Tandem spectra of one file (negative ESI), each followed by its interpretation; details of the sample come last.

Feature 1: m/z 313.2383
strong (>30%): 59.014 [C2H3O2-] 313.239 [precursor] 87.009 [C3H3O3-]
medium (5-30%): 295.231 231.241 264.333 66.886
-> The ion is C18H33O4-. This scan alone may not settle the call. The spectrum may be mixed. Retention time: 11.6 min. Energy setting: 30.

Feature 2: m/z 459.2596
strong (>30%): 59.014 [C2H3O2-]
medium (5-30%): 113.062 [C6H9O2-] 87.009 [C3H3O3-] 313.374 163.076 [C10H11O2-]
-> Tentative composition C23H39O9-. This scan alone may not settle the call. The spectrum may be mixed. Retention time: 11.6 min. Energy setting: 30.

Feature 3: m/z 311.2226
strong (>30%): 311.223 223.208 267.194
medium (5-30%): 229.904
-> The ion is C18H31O4-. This scan alone may not settle the call. The spectrum may be mixed. Retention time: 11.6 min. Energy setting: 30.

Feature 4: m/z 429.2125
strong (>30%): 59.014 [C2H3O2-]
medium (5-30%): 87.009 [C3H3O3-] 136.883 108.944 204.055 356.005
-> Tentative composition C21H33O9-. This scan alone may not settle the call. The spectrum may be mixed. Retention time: 11.6 min. Energy setting: 30.

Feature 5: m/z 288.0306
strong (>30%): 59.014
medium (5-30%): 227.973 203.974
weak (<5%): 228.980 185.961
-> Candidate ion formulas, none certain: C11H12Cl2N3O2- (score 0.56, explains 73%). The first would be C11H13Cl2N3O2 as [M-H]-. If C11H12Cl2N3O2-: peaks explained: 227.973 C8H4Cl2N3O-, 203.974 C6H4Cl2N3O-, 59.014 C2H3O2-. The spectrum may be mixed. Retention time: 11.7 min. Energy setting: 30.

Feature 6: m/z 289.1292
strong (>30%): 59.014 [C2H3O2-]
medium (5-30%): 289.130 [precursor] 204.975 60.017 97.065 [C6H9O-] 113.061 [C6H9O2-] 152.120 140.997 228.975
-> Tentative composition C13H21O7-. The spectrum may be mixed. Retention time: 11.7 min. Energy setting: 30.

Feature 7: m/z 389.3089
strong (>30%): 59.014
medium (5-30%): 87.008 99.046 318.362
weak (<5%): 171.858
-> Candidate ion formulas, none certain: C22H45O3S- (score 0.33, explains 65%). The spectrum may be mixed. Retention time: 11.7 min. Energy setting: 30.

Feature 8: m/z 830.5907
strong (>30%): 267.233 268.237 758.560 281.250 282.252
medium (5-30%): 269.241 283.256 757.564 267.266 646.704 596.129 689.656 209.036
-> The ion is C45H85NO10P-. Retention time: 11.7 min. Energy setting: 30.

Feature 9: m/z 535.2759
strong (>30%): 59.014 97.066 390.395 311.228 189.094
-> Tentative composition C25H43O12-. Another ion of the same compound would help confirm this. Retention time: 11.7 min. Energy setting: 30.

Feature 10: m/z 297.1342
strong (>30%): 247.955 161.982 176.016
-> Tentative composition C15H21O6-. This scan alone may not settle the call. The spectrum may be mixed. Retention time: 11.7 min. Energy setting: 30.

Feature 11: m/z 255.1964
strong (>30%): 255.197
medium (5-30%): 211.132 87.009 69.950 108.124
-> Tentative composition C15H27O3-. The spectrum may be mixed. Retention time: 11.7 min. Energy setting: 30.

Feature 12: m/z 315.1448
strong (>30%): 59.014 [C2H3O2-]
medium (5-30%): 315.144 [precursor] 87.009 [C3H3O3-] 68.053
-> Tentative composition C15H23O7-. Retention time: 11.7 min. Energy setting: 30.

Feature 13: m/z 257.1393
strong (>30%): 257.140 [precursor] 87.009 [C3H3O3-] 73.029 [C3H5O2-] 153.093 [C9H13O2-] 197.084 59.014 [C2H3O2-] 97.066 [C6H9O-]
medium (5-30%): 57.034 [C3H5O-] 87.045 [C4H7O2-] 195.102 [C11H15O3- loss of C2H6O2]
-> Tentative composition C13H21O5-. The spectrum may be mixed. Retention time: 11.7 min. Energy setting: 30.

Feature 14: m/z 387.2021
strong (>30%): 59.014 [C2H3O2-] 387.205 [precursor] 87.009 [C3H3O3-]
medium (5-30%): 143.073 165.125
-> Tentative composition C19H31O8-. The spectrum may be mixed. Retention time: 11.7 min. Energy setting: 30.

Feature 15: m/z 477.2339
strong (>30%): 59.014 [C2H3O2-] 97.066 [C6H9O-] 57.035 [C3H5O-]
medium (5-30%): 173.044 143.104
-> Tentative composition C22H37O11-. The spectrum may be mixed. Retention time: 11.7 min. Energy setting: 30.

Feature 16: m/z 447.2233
strong (>30%): 59.014 [C2H3O2-] 87.009 [C3H3O3-] 410.801 260.087
-> Tentative composition C21H35O10-. Retention time: 11.7 min. Energy setting: 30.

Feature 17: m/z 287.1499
strong (>30%): 59.014 [C2H3O2-]
medium (5-30%): 227.973 203.975 185.963 87.009 [C3H3O3-] 99.045 [C5H7O2-] 113.061 [C6H9O2-]
-> Tentative composition C14H23O6-. The spectrum may be mixed. Retention time: 11.7 min. Energy setting: 30.

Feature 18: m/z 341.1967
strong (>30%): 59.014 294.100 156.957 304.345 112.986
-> The ion is C18H29O6-. This scan alone may not settle the call. The spectrum may be mixed. Retention time: 11.7 min. Energy setting: 30.

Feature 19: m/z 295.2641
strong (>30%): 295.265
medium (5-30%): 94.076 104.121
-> Tentative composition C19H35O2-. This scan alone may not settle the call. The spectrum may be mixed. Retention time: 11.7 min. Energy setting: 30.

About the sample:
MS platform: Thermo Orbitrap ID-X Tribrid
Study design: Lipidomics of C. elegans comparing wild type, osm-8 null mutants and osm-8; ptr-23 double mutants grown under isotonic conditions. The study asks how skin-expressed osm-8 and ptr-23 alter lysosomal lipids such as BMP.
Run details: method: negative mode lipidomics, C18; run type: pooled QC; material: Worms; chromatography: Reversed phase; Thermo Accucore Vanquish C18+ UHPLC (100 x 2.1mm, 1.5um)
Title: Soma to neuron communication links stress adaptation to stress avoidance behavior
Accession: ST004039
